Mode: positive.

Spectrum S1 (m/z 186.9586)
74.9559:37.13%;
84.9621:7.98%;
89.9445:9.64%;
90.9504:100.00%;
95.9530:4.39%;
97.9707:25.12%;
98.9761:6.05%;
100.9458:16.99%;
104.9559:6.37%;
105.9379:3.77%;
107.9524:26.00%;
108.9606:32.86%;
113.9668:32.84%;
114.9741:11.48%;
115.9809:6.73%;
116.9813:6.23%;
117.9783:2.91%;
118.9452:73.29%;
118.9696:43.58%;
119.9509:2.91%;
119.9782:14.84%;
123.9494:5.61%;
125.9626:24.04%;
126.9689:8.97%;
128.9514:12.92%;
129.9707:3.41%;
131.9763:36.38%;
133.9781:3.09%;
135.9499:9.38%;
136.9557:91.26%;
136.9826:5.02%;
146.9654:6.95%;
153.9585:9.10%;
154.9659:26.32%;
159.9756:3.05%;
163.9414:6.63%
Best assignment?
Reads as inorganic or metal-containing ion. (p = 0.80). Observed at 13 s.

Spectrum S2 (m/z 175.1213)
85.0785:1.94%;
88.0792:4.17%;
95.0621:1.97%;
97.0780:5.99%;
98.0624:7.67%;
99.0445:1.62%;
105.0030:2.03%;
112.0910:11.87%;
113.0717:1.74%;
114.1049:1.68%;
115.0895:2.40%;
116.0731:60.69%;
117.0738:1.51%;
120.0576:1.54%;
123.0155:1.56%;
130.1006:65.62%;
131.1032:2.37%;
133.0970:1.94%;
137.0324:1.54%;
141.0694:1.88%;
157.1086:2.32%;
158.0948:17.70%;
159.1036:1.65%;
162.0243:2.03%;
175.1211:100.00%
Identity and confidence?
Mass differences fit NH3 to 158.0948, CH3NO to 130.1006. No confident formula. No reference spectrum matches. Observed at 15 s.

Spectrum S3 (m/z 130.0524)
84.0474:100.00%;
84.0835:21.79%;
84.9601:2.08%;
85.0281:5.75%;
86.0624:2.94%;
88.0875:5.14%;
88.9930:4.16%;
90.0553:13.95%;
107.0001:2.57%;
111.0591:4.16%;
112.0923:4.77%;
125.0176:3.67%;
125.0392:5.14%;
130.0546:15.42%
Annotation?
Mass differences fit CH2O2 to 84.0474. No confident formula. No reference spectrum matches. Observed at 16 s.

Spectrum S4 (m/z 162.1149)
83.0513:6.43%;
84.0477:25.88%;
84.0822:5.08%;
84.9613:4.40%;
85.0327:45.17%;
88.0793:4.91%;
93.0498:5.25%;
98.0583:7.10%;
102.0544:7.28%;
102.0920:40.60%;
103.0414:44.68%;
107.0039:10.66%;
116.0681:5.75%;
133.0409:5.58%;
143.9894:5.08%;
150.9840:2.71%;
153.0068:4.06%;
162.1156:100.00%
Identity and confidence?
Mass differences fit C3H9N to 103.0414. Small ions: 84.0822 C5H10N+. No confident formula. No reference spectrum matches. Observed at 18 s.

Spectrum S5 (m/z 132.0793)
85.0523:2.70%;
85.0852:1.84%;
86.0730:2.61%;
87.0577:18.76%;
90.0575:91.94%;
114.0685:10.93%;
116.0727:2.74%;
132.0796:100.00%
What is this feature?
Mass differences fit H2O to 114.0685, CH3NO to 87.0577. No confident formula. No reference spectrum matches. Observed at 18 s.

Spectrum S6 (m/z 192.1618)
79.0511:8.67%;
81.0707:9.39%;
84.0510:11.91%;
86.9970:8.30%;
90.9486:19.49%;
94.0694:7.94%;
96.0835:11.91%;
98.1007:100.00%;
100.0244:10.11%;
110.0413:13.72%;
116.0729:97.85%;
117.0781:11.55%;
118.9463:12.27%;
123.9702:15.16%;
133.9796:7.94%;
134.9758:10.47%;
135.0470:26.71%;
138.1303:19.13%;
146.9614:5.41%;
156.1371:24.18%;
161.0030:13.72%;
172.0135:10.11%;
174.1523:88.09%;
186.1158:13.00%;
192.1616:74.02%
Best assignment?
Mass differences fit H2O to 174.1523, 3 H2O to 138.1303. No confident formula. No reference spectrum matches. Observed at 19 s.

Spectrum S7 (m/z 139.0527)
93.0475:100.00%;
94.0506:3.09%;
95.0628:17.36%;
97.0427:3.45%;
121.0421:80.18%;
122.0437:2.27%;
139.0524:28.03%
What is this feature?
Mass differences fit H2O to 121.0421, CO2 to 95.0628, CH2O2 to 93.0475. Candidate ion formulas, none certain: C4H12O3P+ (88% of fragment height). The first would be C4H11O3P as [M+H]+. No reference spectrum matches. Observed at 20 s.

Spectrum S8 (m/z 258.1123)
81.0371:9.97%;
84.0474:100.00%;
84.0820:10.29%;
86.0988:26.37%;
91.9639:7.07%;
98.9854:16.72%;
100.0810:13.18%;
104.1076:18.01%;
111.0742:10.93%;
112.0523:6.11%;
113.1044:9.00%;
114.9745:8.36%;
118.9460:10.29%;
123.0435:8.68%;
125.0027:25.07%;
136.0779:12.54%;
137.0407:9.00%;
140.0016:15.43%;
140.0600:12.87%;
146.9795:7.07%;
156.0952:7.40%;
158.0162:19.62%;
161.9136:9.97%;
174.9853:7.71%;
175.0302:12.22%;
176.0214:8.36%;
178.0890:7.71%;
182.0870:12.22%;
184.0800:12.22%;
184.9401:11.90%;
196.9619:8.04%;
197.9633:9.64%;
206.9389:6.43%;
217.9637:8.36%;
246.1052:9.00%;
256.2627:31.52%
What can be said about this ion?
Ion formula probably C8H21NO6P+. A better scan would help confirm this. Some main peaks are unassigned, so the spectrum may be mixed. Observed at 22 s.

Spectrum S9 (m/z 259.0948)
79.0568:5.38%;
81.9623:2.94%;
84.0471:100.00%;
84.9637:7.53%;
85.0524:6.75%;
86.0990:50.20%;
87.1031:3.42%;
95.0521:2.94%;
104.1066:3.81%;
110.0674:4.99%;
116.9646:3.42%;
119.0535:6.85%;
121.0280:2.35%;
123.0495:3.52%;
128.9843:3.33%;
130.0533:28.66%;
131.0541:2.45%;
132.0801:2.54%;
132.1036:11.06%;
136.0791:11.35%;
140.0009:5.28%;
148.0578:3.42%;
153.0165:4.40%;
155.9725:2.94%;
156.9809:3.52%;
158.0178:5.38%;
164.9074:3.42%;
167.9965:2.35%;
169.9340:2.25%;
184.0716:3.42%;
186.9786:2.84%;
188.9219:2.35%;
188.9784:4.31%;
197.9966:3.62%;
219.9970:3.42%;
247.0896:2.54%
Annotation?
Ion formula probably C10H15N2O6+. A better scan would help confirm this. Some main peaks are unassigned, so the spectrum may be mixed. Observed at 26 s.

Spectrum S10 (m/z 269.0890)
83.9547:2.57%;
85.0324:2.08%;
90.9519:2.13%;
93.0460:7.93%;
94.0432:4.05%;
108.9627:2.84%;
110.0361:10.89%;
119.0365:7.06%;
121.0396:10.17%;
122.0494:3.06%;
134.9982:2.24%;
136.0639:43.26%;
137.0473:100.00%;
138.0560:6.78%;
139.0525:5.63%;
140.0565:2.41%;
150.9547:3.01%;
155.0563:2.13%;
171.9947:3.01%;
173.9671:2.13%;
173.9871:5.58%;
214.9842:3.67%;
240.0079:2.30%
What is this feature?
Ion C10H13N4O5+, likely [M+H]+ of C10H12N4O5; structure open. A better scan would help confirm this. (p = 0.77). Observed at 27 s.
Chance of each structure for C10H12N4O5 [M+H]+: Allopurinol riboside, OCC1OC(n2ncc3c(O)ncnc32)C(O)C1O 19%; Inosine, O=c1nc[nH]c2c1ncn2C1OC(CO)C(O)C1O 5%; not listed 76%
Peak formulas, by exact mass: 138.0560: C7H8NO2+; 121.0396: C6H5N2O+; 110.0361: C4H4N3O+; 93.0460: C5H5N2+

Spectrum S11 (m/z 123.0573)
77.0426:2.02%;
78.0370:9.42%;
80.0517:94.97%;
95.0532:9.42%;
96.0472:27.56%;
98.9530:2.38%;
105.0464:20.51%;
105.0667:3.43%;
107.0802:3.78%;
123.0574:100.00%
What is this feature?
Mass differences fit H2O to 105.0464, HCN to 96.0472, HNCO to 80.0517. No confident formula. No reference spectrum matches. Observed at 28 s.

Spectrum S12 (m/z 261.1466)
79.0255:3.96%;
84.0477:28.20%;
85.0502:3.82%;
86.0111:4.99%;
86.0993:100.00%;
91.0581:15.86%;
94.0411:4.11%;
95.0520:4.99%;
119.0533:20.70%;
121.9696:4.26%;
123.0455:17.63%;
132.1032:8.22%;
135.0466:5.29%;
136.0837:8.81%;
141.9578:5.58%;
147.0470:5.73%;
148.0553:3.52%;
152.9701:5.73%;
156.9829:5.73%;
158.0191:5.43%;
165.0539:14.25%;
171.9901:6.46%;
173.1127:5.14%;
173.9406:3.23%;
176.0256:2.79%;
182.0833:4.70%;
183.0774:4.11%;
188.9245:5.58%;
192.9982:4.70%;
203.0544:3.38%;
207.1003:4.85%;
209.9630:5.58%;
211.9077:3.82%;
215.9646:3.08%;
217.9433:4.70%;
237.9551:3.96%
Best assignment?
Ion formula C11H21N2O5+; adduct and structure open. A better scan would help confirm this. Some main peaks are unassigned, so the spectrum may be mixed. Observed at 29 s.

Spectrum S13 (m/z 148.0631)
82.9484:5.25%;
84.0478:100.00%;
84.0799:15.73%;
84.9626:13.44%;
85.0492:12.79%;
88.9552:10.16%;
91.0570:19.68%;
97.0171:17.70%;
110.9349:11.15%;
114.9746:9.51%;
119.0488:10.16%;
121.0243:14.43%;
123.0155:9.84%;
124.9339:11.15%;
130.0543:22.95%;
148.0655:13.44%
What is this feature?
Mass differences fit CH2O2 + H2O to 84.0478. Small ions: 84.0799 C5H10N+. Possible markers: 84.0799 (lysine or pipecolate immonium). No confident formula. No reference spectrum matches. Observed at 32 s.

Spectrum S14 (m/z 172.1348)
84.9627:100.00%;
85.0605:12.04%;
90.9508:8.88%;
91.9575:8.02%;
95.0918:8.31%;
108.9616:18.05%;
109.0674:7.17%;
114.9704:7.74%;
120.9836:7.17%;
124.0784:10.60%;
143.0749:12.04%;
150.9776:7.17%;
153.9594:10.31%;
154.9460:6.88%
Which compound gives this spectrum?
Reads as inorganic or metal-containing ion. A better scan would help confirm this. (p = 0.77). Observed at 37 s.

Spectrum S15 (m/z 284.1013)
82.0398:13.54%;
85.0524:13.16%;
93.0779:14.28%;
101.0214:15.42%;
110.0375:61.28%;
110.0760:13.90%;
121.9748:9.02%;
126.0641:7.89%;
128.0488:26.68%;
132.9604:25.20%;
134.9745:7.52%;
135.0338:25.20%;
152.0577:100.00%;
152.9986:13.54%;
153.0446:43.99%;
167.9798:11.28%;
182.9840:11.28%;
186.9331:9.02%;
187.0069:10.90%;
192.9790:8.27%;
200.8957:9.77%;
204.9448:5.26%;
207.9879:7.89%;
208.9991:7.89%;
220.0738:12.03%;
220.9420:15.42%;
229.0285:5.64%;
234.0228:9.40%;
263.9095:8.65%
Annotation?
Tentatively Guanosine, Nc1nc2c(ncn2C2OC(CO)C(O)C2O)c(=O)[nH]1 or a related isomer (C10H13N5O5, [M+H]+). Class: Purine nucleosides. (p = 0.56). Observed at 40 s.
Chance of each structure for C10H13N5O5 [M+H]+: Guanosine, Nc1nc2c(ncn2C2OC(CO)C(O)C2O)c(=O)[nH]1 36%; not listed 64%
Peak formulas, by exact mass: 152.0577: C5H6N5O+; 82.0398: C3H4N3+

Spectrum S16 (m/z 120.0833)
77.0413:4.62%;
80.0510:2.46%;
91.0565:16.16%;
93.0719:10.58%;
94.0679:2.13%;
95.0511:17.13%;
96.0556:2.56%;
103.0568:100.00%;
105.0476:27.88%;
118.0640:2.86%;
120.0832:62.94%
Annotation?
Ion formula probably C5H14NS+. The call may need more than this one scan. (p = 0.60). Observed at 46 s.
Peak formulas, by exact mass: 120.0832: precursor; 103.0568: C5H11S+; 91.0565: C4H11S+; 77.0413: C3H9S+

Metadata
Instrument: maXis
This injection: run type: pooled QC
Dataset: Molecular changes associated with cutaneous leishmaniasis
Tags: Leishmania major, cutaneous leishmaniasis, footpads, cell culture, parasite
